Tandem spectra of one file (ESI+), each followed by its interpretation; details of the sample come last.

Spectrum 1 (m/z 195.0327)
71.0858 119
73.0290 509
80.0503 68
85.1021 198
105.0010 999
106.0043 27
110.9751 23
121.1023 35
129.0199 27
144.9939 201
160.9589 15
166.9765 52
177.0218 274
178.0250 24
Ion C6H11O5S+, likely [M+H]+ of C6H10O5S; structure open.
Peak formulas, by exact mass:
  m/z 177.0218 C6H9O4S+ (H2O lost)
  m/z 105.0010 C3H5O2S+ (C3H6O3 lost)
  m/z 73.0290 C3H5O2+
  m/z 71.0858 C5H11+
Possible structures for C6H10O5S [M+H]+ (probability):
  3-(2-carboxyethylsulfinyl)propanoic acid, O=C(O)CCS(=O)CCC(=O)O (34%)
  (2,2-dihydroxyoxathiolan-4-yl) prop-2-enoate, C=CC(=O)OC1COS(O)(O)C1 (5%)
  other (61%)

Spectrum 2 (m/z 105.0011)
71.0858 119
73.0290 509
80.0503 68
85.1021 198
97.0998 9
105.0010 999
Fragments with one fitting formula: 73.0290 C3H5O2+.

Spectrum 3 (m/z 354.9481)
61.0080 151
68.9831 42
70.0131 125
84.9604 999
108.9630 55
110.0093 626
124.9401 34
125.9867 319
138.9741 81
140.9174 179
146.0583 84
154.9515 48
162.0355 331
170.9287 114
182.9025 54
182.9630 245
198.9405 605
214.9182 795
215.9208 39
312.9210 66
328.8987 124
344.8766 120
Reads as inorganic or metal-containing ion.

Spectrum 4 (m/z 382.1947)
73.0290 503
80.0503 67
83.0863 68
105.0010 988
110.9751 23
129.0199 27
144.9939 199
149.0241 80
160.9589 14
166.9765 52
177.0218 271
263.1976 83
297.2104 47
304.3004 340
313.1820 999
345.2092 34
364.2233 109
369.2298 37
Fragments with one fitting formula: 83.0863 C6H11+, 80.0503 C5H6N+, 73.0290 C3H5O2+.

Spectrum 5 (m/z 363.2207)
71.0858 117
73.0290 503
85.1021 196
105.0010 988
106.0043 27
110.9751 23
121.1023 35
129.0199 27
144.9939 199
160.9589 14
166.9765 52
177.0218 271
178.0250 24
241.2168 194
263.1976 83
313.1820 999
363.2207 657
Fragments with one fitting formula: 85.1021 C6H13+, 73.0290 C3H5O2+, 71.0858 C5H11+.

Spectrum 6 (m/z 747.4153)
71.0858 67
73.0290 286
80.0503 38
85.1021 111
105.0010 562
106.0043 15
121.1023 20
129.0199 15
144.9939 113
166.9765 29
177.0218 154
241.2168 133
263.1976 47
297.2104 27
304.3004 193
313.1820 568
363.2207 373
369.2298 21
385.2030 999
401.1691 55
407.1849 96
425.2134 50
Fragments with one fitting formula: 85.1021 C6H13+, 73.0290 C3H5O2+, 71.0858 C5H11+.

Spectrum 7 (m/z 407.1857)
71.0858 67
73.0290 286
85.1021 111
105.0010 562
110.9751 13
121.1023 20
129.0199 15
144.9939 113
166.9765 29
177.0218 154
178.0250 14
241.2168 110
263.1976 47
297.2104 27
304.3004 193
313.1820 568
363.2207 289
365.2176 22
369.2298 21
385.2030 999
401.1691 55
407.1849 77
Fragments with one fitting formula: 85.1021 C6H13+, 73.0290 C3H5O2+, 71.0858 C5H11+.

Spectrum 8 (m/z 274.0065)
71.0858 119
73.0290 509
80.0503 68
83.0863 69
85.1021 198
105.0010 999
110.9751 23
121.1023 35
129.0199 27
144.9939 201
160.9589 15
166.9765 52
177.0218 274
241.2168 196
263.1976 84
Fragments with one fitting formula: 73.0290 C3H5O2+, 71.0858 C5H11+.

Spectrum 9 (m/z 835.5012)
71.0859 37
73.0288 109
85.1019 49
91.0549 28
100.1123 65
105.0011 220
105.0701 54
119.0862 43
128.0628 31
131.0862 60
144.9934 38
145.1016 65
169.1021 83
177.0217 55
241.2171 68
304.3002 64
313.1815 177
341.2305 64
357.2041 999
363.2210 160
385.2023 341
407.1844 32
Fragments with one fitting formula: 169.1021 C13H13+, 145.1016 C11H13+, 131.0862 C10H11+, 105.0701 C8H9+, 100.1123 C6H14N+, 73.0288 C3H5O2+.

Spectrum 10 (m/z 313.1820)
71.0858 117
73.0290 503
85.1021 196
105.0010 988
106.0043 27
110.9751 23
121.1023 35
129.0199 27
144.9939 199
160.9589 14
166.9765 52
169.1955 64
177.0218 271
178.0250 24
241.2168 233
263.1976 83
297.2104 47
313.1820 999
Fragments with one fitting formula: 169.1955 C12H25+, 85.1021 C6H13+, 73.0290 C3H5O2+, 71.0858 C5H11+.

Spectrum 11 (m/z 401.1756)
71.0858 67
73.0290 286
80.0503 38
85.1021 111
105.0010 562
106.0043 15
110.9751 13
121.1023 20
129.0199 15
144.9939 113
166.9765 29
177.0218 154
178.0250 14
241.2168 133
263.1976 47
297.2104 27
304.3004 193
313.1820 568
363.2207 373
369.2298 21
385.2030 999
Fragments with one fitting formula: 85.1021 C6H13+, 73.0290 C3H5O2+, 71.0858 C5H11+.

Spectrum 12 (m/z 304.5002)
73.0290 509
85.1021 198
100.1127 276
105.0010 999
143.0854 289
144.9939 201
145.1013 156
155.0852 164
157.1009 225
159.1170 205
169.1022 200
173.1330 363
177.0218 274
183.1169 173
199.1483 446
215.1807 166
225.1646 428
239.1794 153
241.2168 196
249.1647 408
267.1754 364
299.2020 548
Fragments with one fitting formula: 100.1127 C6H14N+, 85.1021 C6H13+, 73.0290 C3H5O2+.

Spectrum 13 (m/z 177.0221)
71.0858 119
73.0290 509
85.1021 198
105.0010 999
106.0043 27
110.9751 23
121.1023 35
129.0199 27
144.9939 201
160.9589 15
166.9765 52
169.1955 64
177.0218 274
Ranked ion formulas (unconfirmed): C6H9O4S+ (score 0.29, explains 44%). Fragments with one fitting formula: 73.0290 C3H5O2+.

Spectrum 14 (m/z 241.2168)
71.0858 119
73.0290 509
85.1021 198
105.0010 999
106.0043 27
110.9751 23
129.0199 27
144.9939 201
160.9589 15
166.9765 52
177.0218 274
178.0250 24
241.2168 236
Fragments with one fitting formula: 85.1021 C6H13+, 73.0290 C3H5O2+, 71.0858 C5H11+.

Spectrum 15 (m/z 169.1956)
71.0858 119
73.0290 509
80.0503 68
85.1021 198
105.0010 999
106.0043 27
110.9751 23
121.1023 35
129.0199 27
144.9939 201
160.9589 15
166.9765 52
Fragments with one fitting formula: 85.1021 C6H13+, 71.0858 C5H11+.
